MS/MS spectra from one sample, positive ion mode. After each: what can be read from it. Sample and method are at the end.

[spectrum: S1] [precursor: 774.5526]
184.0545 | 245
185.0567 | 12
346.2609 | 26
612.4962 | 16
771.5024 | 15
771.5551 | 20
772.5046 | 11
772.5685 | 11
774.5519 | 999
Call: Tentative composition C43H77NNaO9+. This scan alone may not settle the call. Elutes at 9.3 min.

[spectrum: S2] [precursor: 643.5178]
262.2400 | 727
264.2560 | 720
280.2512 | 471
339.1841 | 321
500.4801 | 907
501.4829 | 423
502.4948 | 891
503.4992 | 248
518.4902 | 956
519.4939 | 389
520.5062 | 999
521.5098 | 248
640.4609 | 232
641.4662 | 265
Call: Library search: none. No formula scored well. Elutes at 9.6 min.

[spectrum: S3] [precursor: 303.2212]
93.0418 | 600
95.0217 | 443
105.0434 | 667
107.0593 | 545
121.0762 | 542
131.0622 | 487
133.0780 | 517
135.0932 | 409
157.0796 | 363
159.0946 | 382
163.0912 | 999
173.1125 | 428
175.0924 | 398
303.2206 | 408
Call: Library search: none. No formula scored well. Elutes at 9.7 min.

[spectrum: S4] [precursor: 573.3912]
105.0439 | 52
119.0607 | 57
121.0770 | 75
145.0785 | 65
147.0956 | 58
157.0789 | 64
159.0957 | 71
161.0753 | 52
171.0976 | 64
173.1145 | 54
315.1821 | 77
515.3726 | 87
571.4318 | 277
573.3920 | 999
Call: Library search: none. No formula scored well. Low-mass fragments fit 119.0607 C7H7N2+. Elutes at 9.7 min.

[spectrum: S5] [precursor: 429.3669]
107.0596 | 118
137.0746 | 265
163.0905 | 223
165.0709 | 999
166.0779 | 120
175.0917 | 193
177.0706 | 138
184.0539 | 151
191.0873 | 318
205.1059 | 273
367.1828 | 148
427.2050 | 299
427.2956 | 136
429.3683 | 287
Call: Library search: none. No formula scored well. Elutes at 9.7 min.

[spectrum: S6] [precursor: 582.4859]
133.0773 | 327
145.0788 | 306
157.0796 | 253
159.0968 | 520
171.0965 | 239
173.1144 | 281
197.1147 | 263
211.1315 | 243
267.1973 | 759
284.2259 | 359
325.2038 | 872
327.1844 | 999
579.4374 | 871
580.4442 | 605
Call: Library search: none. No formula scored well. Elutes at 9.8 min.

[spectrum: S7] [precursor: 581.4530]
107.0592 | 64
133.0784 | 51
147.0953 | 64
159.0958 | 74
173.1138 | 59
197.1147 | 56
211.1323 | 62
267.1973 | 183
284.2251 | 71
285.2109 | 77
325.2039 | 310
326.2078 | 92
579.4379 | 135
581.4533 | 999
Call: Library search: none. No formula scored well. Elutes at 9.9 min.

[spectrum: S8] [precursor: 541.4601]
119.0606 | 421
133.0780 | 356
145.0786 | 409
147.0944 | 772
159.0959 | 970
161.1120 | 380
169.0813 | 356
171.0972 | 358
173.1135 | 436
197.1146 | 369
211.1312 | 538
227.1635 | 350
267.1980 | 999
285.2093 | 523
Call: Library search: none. No formula scored well. Low-mass fragments fit 119.0606 C7H7N2+. Elutes at 9.9 min.

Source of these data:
Organism or sample type: Sarcophyton glaucum
MS platform: maXis
Preparation in this study: Dried coral extracted with dichloromethane-methanol (1:1); reverse phase C18 LC, ESI positive, maXis QTOF; technical replicates and duplicate injections; internal standard added.
Sample metadata: strain: S. glaucum clade D; latitude and longitude as deposited: 7.21 N, 134.38 E; extract: dichloromethane-methanol (1:1); material: soft coral crude extract; method: C18 reverse phase, ESI positive, maXis; setting: Neco Channel
Project: Sarcophyton coral samples from Palau
